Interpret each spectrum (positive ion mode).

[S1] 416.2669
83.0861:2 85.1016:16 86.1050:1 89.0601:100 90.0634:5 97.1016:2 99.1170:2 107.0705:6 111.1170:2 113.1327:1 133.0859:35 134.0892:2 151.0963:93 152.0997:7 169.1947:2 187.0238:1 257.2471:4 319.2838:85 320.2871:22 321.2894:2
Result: [M+NH4]+ of C18H38O7S; probably 2-[2-(2-dodecoxyethoxy)ethoxy]ethyl hydrogen sulfate, CCCCCCCCCCCCOCCOCCOCCOS(=O)(=O)O or a near isomer. Likely class: Organic sulfuric acids and derivatives. Estimated probability 0.70. RT 321 s.
Annotated peaks: 85.1016 C6H13+; 89.0601 C4H9O2+; 107.0705 C4H11O3+; 133.0859 C6H13O3+; 151.0963 C6H15O4+; 257.2471 C16H33O2+; 319.2838 C18H39O4+ loss of H3NO3S
Structure candidates for C18H38O7S [M+NH4]+, most likely first: 2-[2-(2-dodecoxyethoxy)ethoxy]ethyl hydrogen sulfate, CCCCCCCCCCCCOCCOCCOCCOS(=O)(=O)O: 70%; none of these: 30%

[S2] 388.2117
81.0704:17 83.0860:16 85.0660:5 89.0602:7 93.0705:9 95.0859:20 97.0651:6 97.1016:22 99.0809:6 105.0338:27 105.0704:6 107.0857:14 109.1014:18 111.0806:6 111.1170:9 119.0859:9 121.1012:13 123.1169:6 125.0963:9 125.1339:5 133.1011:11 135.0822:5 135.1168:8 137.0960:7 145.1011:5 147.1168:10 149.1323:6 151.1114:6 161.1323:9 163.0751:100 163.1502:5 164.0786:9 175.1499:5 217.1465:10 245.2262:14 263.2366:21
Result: Tentative composition C22H30NO5+. Estimated probability 0.53. RT 322 s.
Annotated peaks: 81.0704 C6H9+; 83.0860 C6H11+; 93.0705 C7H9+; 95.0859 C7H11+; 97.0651 C6H9O+; 97.1016 C7H13+; 99.0809 C6H11O+; 105.0338 C7H5O+; 105.0704 C8H9+; 107.0857 C8H11+; 109.1014 C8H13+; 111.0806 C7H11O+; 111.1170 C8H15+; 119.0859 C9H11+; 121.1012 C9H13+; 123.1169 C9H15+; 133.1011 C10H13+; 135.1168 C10H15+; 137.0960 C9H13O+; 145.1011 C11H13+; 147.1168 C11H15+; 149.1323 C11H17+; 151.1114 C10H15O+; 161.1323 C12H17+; 163.0751 C10H11O2+; 217.1465 C14H19NO+•

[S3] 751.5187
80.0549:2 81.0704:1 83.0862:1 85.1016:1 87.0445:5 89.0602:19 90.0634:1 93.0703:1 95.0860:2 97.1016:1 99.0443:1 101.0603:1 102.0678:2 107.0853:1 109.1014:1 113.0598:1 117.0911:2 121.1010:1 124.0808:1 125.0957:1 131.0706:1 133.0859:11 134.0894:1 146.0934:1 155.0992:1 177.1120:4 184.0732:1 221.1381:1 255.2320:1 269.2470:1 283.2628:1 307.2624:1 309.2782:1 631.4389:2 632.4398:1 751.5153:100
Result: Tentative composition C37H76NaO13+. This ion alone may not settle the call. Estimated probability 0.70. RT 328 s.
Annotated peaks: 81.0704 C6H9+; 85.1016 C6H13+; 87.0445 C4H7O2+; 89.0602 C4H9O2+; 95.0860 C7H11+; 97.1016 C7H13+; 109.1014 C8H13+; 117.0911 C6H13O2+; 133.0859 C6H13O3+; 177.1120 C8H17O4+; 221.1381 C10H21O5+; 269.2470 C17H33O2+; 283.2628 C18H35O2+; 307.2624 C20H35O2+; 309.2782 C20H37O2+; 631.4389 C32H64NaO10+; 751.5153 C37H76NaO13+ precursor

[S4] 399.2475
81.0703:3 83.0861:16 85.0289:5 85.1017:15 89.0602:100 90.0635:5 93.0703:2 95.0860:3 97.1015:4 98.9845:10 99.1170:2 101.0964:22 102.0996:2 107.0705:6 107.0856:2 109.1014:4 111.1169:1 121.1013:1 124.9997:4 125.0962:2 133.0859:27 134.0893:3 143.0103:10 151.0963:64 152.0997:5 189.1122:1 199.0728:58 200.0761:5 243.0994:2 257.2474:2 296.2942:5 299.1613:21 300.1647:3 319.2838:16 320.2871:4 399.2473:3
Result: By mass alone: 133.0859 C6H13O3+, 107.0705 C4H11O3+, 101.0964 C6H13O+, 89.0602 C4H9O2+, 85.1017 C6H13+, 83.0861 C6H11+. Often a marker: 133.0859 (polyethylene glycol unit), 89.0602 (polyethylene glycol unit); isomers are possible. RT 320 s.

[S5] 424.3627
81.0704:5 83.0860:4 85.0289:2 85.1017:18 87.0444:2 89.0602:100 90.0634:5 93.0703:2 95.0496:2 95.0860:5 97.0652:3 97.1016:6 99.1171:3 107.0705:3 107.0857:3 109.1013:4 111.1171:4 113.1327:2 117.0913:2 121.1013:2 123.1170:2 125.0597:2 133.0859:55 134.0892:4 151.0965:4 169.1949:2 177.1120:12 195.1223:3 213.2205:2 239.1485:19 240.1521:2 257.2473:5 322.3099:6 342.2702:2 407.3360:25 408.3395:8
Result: [M+NH4]+ of C22H46O6; probably Laureth-5, CCCCCCCCCCCCOCCOCCOCCOCCOCCO or a near isomer. Likely class: Organooxygen compounds. Estimated probability 0.72. RT 323 s.
Annotated peaks: 81.0704 C6H9+; 85.1017 C6H13+; 95.0860 C7H11+; 97.1016 C7H13+; 239.1485 C10H23O6+; 322.3099 C21H40NO+; 407.3360 C22H47O6+ loss of NH3
Structure candidates for C22H46O6 [M+NH4]+, most likely first: Laureth-5, CCCCCCCCCCCCOCCOCCOCCOCCOCCO: 72%; none of these: 28%

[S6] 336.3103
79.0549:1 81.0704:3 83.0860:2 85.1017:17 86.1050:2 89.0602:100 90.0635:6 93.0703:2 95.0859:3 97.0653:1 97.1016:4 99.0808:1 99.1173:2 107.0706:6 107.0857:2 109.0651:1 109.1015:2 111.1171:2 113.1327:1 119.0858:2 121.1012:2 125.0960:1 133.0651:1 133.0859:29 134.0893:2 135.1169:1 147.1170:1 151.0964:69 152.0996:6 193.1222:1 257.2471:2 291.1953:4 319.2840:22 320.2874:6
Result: [M+NH4]+ of C18H38O4; probably Triethylene Glycol Monododecyl Ether, CCCCCCCCCCCCOCCOCCOCCO or a near isomer. Likely class: Organooxygen compounds. Estimated probability 0.71. RT 321 s.
Annotated peaks: 85.1017 C6H13+; 107.0706 C4H11O3+; 151.0964 C6H15O4+; 319.2840 C18H39O4+ loss of NH3
Structure candidates for C18H38O4 [M+NH4]+, most likely first: Triethylene Glycol Monododecyl Ether, CCCCCCCCCCCCOCCOCCOCCO: 71%; 2-[2-[2-(10-methylundecoxy)ethoxy]ethoxy]ethanol, CC(C)CCCCCCCCCOCCOCCOCCO: 6%; 2-[2-[2-(3-methylundecoxy)ethoxy]ethoxy]ethanol, CCCCCCCCC(C)CCOCCOCCOCCO: 5%; 2-[2-[2-(9-methylundecoxy)ethoxy]ethoxy]ethanol, CCC(C)CCCCCCCCOCCOCCOCCO: 4%; 2-[2-[2-(5-methylundecoxy)ethoxy]ethoxy]ethanol, CCCCCCC(C)CCCCOCCOCCOCCO: 3%; none of these: 11%

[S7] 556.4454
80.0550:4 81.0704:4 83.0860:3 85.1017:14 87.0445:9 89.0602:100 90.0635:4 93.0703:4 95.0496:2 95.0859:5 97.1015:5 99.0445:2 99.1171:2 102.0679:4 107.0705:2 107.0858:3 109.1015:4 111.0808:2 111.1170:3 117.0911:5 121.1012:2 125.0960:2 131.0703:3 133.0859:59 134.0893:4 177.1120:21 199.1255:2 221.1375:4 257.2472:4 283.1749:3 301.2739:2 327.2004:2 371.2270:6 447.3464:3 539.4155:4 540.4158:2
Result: By mass alone: 133.0859 C6H13O3+, 95.0859 C7H11+, 89.0602 C4H9O2+, 87.0445 C4H7O2+, 85.1017 C6H13+. Often a marker: 133.0859 (polyethylene glycol unit), 89.0602 (polyethylene glycol unit); isomers are possible. RT 328 s.

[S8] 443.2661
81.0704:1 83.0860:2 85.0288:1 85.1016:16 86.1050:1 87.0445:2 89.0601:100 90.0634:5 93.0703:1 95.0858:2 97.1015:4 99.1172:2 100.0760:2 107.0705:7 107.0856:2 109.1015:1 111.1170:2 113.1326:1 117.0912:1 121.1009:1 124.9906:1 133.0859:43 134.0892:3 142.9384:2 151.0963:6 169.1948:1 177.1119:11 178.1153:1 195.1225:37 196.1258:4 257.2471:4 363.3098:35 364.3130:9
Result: [M+H]+ of C20H42O8S; probably CCCCCCCCCCCCOCCOCCOCCOCCOS(=O)(=O)O or a near isomer. Estimated probability 0.73. RT 322 s.
Annotated peaks: 85.1016 C6H13+; 89.0601 C4H9O2+; 107.0705 C4H11O3+; 133.0859 C6H13O3+; 151.0963 C6H15O4+; 177.1119 C8H17O4+; 195.1225 C8H19O5+; 363.3098 C20H43O5+ loss of SO3
Structure candidates for C20H42O8S [M+H]+, most likely first: CCCCCCCCCCCCOCCOCCOCCOCCOS(=O)(=O)O: 73%; none of these: 27%

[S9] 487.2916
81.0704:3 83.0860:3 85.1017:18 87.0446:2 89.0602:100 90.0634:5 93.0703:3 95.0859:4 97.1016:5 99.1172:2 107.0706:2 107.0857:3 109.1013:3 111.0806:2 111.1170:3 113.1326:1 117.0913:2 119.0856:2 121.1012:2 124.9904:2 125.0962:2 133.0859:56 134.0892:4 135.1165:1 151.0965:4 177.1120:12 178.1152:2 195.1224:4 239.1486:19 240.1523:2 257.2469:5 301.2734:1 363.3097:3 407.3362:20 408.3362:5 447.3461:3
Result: Tentatively C12-alkyl-5-ethoxy-sulfate, CCCCCCCCCCCCOCCOCCOCCOCCOCCOS(=O)(=O)O or a related isomer (C22H46O9S, [M+H]+). Estimated probability 0.62. RT 323 s.
Annotated peaks: 85.1017 C6H13+; 89.0602 C4H9O2+; 95.0859 C7H11+; 97.1016 C7H13+; 133.0859 C6H13O3+; 177.1120 C8H17O4+; 239.1486 C10H23O6+; 257.2469 C16H33O2+; 407.3362 C22H47O6+ loss of SO3
Structure candidates for C22H46O9S [M+H]+, most likely first: C12-alkyl-5-ethoxy-sulfate, CCCCCCCCCCCCOCCOCCOCCOCCOCCOS(=O)(=O)O: 62%; none of these: 38%

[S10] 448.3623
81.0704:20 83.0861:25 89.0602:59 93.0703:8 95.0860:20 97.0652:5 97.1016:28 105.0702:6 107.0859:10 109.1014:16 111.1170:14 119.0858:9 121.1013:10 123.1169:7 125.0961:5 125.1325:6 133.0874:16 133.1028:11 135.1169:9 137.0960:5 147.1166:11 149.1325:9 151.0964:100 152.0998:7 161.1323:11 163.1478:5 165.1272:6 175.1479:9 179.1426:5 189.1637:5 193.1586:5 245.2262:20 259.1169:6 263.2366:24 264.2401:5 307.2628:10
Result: Tentative composition C24H50NO6+. This ion alone may not settle the call. Estimated probability 0.60. RT 321 s.
Annotated peaks: 81.0704 C6H9+; 83.0861 C6H11+; 93.0703 C7H9+; 95.0860 C7H11+; 97.0652 C6H9O+; 97.1016 C7H13+; 105.0702 C8H9+; 107.0859 C8H11+; 109.1014 C8H13+; 111.1170 C8H15+; 119.0858 C9H11+; 121.1013 C9H13+; 123.1169 C9H15+; 125.1325 C9H17+; 135.1169 C10H15+; 137.0960 C9H13O+; 147.1166 C11H15+; 149.1325 C11H17+; 151.0964 C6H15O4+; 161.1323 C12H17+; 163.1478 C12H19+; 165.1272 C11H17O+; 175.1479 C13H19+; 179.1426 C12H19O+; 189.1637 C14H21+; 193.1586 C13H21O+; 245.2262 C18H29+

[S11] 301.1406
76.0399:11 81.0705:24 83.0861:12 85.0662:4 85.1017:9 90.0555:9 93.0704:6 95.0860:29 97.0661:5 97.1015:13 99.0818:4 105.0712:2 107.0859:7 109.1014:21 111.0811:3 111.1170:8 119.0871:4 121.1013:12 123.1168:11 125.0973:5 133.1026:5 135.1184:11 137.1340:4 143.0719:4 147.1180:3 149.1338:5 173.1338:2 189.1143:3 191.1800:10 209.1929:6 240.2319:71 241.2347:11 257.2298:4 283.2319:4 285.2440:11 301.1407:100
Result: Tentative composition C16H22NaO4+. Estimated probability 0.78. RT 326 s.
Annotated peaks: 81.0705 C6H9+; 83.0861 C6H11+; 85.1017 C6H13+; 93.0704 C7H9+; 95.0860 C7H11+; 97.1015 C7H13+; 107.0859 C8H11+; 109.1014 C8H13+; 111.1170 C8H15+; 121.1013 C9H13+; 123.1168 C9H15+; 301.1407 C16H22NaO4+ precursor

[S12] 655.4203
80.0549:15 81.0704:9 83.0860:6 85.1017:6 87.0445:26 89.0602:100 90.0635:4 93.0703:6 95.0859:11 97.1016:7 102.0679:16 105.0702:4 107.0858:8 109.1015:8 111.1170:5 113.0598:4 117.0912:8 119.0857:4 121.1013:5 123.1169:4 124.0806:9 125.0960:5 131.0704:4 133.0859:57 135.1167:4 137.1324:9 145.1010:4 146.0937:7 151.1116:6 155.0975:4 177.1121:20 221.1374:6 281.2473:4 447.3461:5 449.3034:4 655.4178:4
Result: Ranked ion formulas (unconfirmed): C39H59O8+, score 0.73. If right, neutral C39H58O8, [M+H]+. Under C39H59O8+: main product ions: 447.3461 C28H47O4+, 151.1116 C10H15O+, 137.1324 C10H17+, 135.1167 C10H15+, 131.0704 C6H11O3+, 123.1169 C9H15+, 121.1013 C9H13+, 117.0912 C6H13O2+, 111.1170 C8H15+, 109.1015 C8H13+, 107.0858 C8H11+, 97.1016 C7H13+, 95.0859 C7H11+, 93.0703 C7H9+, 87.0445 C4H7O2+, 85.1017 C6H13+, 83.0860 C6H11+, 81.0704 C6H9+. RT 323 s.

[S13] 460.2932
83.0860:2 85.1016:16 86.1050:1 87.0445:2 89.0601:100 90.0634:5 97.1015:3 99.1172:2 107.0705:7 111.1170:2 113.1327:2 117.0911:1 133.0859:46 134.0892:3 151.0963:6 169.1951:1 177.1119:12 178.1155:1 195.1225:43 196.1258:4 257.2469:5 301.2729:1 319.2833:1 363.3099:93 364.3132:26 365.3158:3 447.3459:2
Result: [M+NH4]+ of C20H42O8S; probably CCCCCCCCCCCCOCCOCCOCCOCCOS(=O)(=O)O or a near isomer. Likely class: Organic sulfuric acids and derivatives. Estimated probability 0.75. RT 321 s.
Annotated peaks: 85.1016 C6H13+; 89.0601 C4H9O2+; 107.0705 C4H11O3+; 133.0859 C6H13O3+; 151.0963 C6H15O4+; 177.1119 C8H17O4+; 195.1225 C8H19O5+; 257.2469 C16H33O2+; 363.3099 C20H43O5+ loss of H3NO3S
Structure candidates for C20H42O8S [M+NH4]+, most likely first: CCCCCCCCCCCCOCCOCCOCCOCCOS(=O)(=O)O: 75%; none of these: 25%

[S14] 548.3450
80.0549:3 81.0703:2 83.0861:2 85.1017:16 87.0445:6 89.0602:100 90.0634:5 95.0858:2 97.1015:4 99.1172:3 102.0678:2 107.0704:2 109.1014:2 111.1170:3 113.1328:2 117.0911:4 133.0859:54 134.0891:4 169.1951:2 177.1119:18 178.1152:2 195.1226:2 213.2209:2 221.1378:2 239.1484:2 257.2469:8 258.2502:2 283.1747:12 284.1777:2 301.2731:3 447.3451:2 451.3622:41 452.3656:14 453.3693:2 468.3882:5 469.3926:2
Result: Tentatively CCCCCCCCCCCCOCCOCCOCCOCCOCCOCCOS(=O)(=O)O or a related isomer (C24H50O10S, [M+NH4]+). Likely class: Organic sulfuric acids and derivatives. Estimated probability 0.69. RT 325 s.
Annotated peaks: 85.1017 C6H13+; 87.0445 C4H7O2+; 89.0602 C4H9O2+; 133.0859 C6H13O3+; 177.1119 C8H17O4+; 257.2469 C16H33O2+; 283.1747 C12H27O7+; 451.3622 C24H51O7+ loss of H3NO3S
Structure candidates for C24H50O10S [M+NH4]+, most likely first: CCCCCCCCCCCCOCCOCCOCCOCCOCCOCCOS(=O)(=O)O: 69%; none of these: 31%

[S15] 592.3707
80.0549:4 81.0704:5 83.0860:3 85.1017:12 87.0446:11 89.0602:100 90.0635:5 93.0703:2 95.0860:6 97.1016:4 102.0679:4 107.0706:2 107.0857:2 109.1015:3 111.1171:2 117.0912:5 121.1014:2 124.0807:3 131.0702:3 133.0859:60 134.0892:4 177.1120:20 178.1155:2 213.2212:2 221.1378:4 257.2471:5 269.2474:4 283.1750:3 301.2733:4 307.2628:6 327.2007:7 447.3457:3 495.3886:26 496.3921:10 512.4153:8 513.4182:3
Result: Tentatively CCCCCCCCCCCCOCCOCCOCCOCCOCCOCCOCCOS(=O)(=O)O or a related isomer (C26H54O11S, [M+NH4]+). Estimated probability 0.55. RT 327 s.
Annotated peaks: 81.0704 C6H9+; 85.1017 C6H13+; 87.0446 C4H7O2+; 89.0602 C4H9O2+; 95.0860 C7H11+; 97.1016 C7H13+; 117.0912 C6H13O2+; 133.0859 C6H13O3+; 177.1120 C8H17O4+; 221.1378 C10H21O5+; 257.2471 C16H33O2+; 301.2733 C18H37O3+; 307.2628 C20H35O2+; 327.2007 C14H31O8+; 495.3886 C26H55O8+ loss of H3NO3S
Structure candidates for C26H54O11S [M+NH4]+, most likely first: CCCCCCCCCCCCOCCOCCOCCOCCOCCOCCOCCOS(=O)(=O)O: 55%; none of these: 45%

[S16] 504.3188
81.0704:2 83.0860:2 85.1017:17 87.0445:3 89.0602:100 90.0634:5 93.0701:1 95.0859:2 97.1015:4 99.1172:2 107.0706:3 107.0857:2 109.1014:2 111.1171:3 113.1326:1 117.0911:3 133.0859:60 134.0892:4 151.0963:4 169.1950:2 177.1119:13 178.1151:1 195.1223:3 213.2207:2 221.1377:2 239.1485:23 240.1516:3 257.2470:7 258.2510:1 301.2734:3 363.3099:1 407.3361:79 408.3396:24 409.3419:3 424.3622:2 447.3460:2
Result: [M+NH4]+ of C22H46O9S; probably C12-alkyl-5-ethoxy-sulfate, CCCCCCCCCCCCOCCOCCOCCOCCOCCOS(=O)(=O)O or a near isomer. Likely class: Organic sulfuric acids and derivatives. Estimated probability 0.74. RT 322 s.
Annotated peaks: 85.1017 C6H13+; 89.0602 C4H9O2+; 133.0859 C6H13O3+; 151.0963 C6H15O4+; 177.1119 C8H17O4+; 239.1485 C10H23O6+; 257.2470 C16H33O2+; 407.3361 C22H47O6+ loss of H3NO3S
Structure candidates for C22H46O9S [M+NH4]+, most likely first: C12-alkyl-5-ethoxy-sulfate, CCCCCCCCCCCCOCCOCCOCCOCCOCCOS(=O)(=O)O: 74%; none of these: 26%

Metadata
Listed for the study as a whole: Homo sapiens, environmental samples
MS platform: Orbitrap (Q-Exactive)
Preparation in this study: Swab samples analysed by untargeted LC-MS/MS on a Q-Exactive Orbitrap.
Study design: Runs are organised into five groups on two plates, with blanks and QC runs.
Material: swab
